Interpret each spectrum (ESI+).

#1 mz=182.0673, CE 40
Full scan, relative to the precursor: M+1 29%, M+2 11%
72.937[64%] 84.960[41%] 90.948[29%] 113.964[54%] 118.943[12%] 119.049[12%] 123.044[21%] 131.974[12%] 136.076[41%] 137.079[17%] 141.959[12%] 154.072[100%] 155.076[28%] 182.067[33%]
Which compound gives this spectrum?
Precursor loses CO to 154.072. Small ions: 136.076 C8H10NO+, 123.044 C7H7O2+. Retention time: 207 s.

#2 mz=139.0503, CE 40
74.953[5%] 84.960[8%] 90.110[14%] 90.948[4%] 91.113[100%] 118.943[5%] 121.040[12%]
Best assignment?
Ion formula probably C6H7N2O2+. This spectrum alone may not be enough to confirm it. Some main peaks are unassigned, so the spectrum may be mixed. The spectrum may be mixed. Retention time: 201 s.

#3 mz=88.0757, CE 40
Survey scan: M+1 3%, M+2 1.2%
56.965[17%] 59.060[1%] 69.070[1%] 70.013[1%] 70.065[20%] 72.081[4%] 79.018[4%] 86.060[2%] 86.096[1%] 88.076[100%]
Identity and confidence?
Likely formula C4H9NO ([M+H]+, ion C4H10NO+). Retention time: 211 s.

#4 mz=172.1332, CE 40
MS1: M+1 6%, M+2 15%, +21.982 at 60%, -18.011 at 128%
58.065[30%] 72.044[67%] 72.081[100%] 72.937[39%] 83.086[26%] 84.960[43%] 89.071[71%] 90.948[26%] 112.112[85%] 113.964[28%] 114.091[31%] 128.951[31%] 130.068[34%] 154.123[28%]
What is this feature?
Ion formula probably C9H18NO2+. Retention time: 207 s.

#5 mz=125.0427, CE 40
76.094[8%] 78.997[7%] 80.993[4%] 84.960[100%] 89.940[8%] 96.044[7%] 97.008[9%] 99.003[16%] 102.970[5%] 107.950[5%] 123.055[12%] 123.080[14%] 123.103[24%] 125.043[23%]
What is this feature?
Unassigned. The spectrum may be mixed. Retention time: 211 s.

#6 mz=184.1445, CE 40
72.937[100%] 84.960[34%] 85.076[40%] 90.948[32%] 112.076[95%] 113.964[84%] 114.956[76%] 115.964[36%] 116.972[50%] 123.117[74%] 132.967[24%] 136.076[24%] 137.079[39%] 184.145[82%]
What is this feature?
Small ions: 123.117 C9H15+, 112.076 C6H10NO+, 85.076 C4H9N2+. Retention time: 202 s.

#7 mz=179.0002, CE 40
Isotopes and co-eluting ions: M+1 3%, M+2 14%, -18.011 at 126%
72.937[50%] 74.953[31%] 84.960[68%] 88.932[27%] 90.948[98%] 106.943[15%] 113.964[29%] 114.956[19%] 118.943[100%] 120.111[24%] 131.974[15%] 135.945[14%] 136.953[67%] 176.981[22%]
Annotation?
Reads as inorganic or metal-containing ion. Confidence 0.80. Retention time: 201 s.

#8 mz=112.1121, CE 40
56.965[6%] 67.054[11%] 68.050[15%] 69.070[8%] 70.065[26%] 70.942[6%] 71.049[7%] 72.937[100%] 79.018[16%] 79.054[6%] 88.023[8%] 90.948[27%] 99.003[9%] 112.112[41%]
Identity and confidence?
Composition C7H14N+; not identified further. May be an in-source fragment. Some main peaks are unassigned, so the spectrum may be mixed. The spectrum may be mixed. Retention time: 208 s.

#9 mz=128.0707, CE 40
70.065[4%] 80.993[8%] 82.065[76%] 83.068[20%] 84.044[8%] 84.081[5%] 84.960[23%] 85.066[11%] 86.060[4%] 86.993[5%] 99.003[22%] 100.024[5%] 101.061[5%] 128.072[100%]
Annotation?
Precursor loses CH2O2 to 82.065. Small ions: 86.060 C4H8NO+, 84.081 C5H10N+, 84.044 C4H6NO+, 82.065 C5H8N+, 70.065 C4H8N+. Retention time: 202 s.

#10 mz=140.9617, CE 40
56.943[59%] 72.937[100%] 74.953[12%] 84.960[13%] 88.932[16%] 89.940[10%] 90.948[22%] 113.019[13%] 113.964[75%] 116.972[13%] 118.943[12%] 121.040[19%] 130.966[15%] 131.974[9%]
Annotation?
Reads as inorganic or metal-containing ion. Confidence 0.80. The spectrum may be mixed. Retention time: 207 s.

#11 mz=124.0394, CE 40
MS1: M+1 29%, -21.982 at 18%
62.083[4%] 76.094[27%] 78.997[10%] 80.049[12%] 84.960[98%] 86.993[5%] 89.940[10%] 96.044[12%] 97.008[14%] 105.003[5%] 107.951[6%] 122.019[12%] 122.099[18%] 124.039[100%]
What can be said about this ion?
Precursor loses CO to 96.044, CO2 to 80.049. Small ions: 96.044 C5H6NO+, 80.049 C5H6N+. Retention time: 204 s.

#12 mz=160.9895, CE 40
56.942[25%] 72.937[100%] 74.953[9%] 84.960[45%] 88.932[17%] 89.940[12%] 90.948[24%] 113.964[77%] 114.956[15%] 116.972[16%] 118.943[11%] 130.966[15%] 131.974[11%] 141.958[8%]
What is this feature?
Reads as inorganic or metal-containing ion. Confidence 0.80. The spectrum may be mixed. Retention time: 212 s.

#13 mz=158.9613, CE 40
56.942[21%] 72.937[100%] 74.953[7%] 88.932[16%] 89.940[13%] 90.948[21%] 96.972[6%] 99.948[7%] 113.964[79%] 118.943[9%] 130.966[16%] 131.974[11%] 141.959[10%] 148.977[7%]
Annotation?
Reads as inorganic or metal-containing ion. Confidence 0.80. The spectrum may be mixed. Retention time: 212 s.

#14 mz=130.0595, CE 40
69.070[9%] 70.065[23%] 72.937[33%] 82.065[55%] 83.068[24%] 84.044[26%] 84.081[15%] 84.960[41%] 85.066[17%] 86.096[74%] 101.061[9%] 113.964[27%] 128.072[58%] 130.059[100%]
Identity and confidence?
Small ions: 84.044 C4H6NO+. The spectrum may be mixed. Retention time: 202 s.

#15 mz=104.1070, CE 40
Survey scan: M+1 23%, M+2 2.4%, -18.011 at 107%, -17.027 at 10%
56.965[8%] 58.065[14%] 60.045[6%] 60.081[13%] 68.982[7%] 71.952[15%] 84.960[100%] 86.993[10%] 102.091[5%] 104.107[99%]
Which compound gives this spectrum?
Precursor loses C2H6O to 58.065. Small ions: 60.081 C3H10N+, 60.045 C2H6NO+, 58.065 C3H8N+. Retention time: 201 s.

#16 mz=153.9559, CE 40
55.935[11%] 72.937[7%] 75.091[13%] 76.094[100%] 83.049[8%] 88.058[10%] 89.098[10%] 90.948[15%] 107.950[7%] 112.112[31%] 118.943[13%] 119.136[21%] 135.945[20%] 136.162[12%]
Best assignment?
No confident match or formula. The spectrum may be mixed. Retention time: 207 s.

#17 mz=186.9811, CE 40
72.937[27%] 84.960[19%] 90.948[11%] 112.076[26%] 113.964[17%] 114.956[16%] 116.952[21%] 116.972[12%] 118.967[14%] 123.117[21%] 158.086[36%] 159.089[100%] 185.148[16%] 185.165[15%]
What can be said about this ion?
Unknown. The spectrum may be mixed. Retention time: 206 s.

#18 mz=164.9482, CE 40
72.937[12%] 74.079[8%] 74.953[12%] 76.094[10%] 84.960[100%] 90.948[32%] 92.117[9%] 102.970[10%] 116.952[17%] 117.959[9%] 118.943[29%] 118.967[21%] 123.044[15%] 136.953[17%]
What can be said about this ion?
Reads as inorganic or metal-containing ion. Confidence 0.80. The spectrum may be mixed. Retention time: 205 s.

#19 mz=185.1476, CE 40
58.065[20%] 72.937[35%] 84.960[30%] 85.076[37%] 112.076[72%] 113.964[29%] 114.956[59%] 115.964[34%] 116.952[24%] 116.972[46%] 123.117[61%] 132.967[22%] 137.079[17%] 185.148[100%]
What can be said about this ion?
Unassigned. The spectrum may be mixed. Retention time: 201 s.

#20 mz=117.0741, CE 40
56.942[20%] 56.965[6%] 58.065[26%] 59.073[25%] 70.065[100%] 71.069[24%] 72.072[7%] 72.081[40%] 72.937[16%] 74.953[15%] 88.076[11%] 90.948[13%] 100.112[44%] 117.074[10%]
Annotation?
Likely Proline, O=C(O)C1CCCN1 (C5H9NO2, [M+H]+). Likely class: Carboxylic acids and derivatives. The selected precursor is its M+1 isotope peak. Confidence 0.75. The spectrum may be mixed. Retention time: 205 s.

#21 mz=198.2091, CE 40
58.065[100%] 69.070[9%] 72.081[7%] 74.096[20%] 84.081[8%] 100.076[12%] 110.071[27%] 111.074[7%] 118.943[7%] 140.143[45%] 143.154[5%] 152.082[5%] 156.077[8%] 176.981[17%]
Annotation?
Small ions: 143.154 C8H19N2+, 140.143 C9H18N+. Retention time: 205 s.

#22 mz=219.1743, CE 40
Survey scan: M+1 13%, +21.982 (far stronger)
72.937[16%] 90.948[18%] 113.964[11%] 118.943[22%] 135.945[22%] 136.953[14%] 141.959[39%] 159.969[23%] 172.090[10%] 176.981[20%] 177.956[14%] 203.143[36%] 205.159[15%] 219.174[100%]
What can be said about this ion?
Ion formula probably C15H23O+. This spectrum alone may not be enough to confirm it. Some main peaks are unassigned, so the spectrum may be mixed. Retention time: 209 s.

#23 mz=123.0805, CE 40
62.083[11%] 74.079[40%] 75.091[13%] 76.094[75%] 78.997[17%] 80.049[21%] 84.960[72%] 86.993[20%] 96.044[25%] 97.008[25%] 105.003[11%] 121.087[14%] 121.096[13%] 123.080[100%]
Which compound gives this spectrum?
Ion formula probably C8H11O+. This spectrum alone may not be enough to confirm it. The spectrum may be mixed. Retention time: 206 s.

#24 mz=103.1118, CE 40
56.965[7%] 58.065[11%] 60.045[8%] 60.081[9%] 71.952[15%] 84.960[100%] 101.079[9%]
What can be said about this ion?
Likely formula C6H14O ([M+H]+, ion C6H15O+). Some main peaks are unassigned, so the spectrum may be mixed. The spectrum may be mixed. Retention time: 204 s.

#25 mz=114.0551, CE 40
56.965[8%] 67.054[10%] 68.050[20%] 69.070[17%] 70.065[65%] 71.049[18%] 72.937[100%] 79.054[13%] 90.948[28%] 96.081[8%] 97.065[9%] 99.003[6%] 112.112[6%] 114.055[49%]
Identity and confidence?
Precursor loses CO2 to 70.065. Small ions: 71.049 C4H7O+, 70.065 C4H8N+, 68.050 C4H6N+, 67.054 C5H7+. The spectrum may be mixed. Retention time: 201 s.

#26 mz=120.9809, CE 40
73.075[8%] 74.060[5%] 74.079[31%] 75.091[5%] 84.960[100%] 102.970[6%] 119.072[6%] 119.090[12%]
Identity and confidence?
Precursor loses 2 H2O to 84.960. The spectrum may be mixed. Retention time: 203 s.

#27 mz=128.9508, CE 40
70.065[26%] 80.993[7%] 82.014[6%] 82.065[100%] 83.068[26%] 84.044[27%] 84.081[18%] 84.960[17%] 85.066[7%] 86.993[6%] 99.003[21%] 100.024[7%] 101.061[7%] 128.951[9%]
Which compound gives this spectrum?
No annotation. The spectrum may be mixed. Retention time: 207 s.

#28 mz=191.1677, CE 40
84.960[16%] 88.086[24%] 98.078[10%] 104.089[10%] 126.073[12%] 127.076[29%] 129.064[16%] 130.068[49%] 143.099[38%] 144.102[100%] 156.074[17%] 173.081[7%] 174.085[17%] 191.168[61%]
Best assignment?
No annotation. The spectrum may be mixed. Retention time: 201 s.

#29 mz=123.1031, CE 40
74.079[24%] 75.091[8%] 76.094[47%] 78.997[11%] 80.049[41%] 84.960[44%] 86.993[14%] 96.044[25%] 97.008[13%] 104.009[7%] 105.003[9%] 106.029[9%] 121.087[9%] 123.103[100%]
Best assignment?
Small ions: 80.049 C5H6N+. The spectrum may be mixed. Retention time: 201 s.

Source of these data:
Source: Caenorhabditis elegans
Sample: treatment: heat shock; method: positive mode; extract: Unfractionated
Project: Heatshock response of C. elegans using IROA (II)
Accession: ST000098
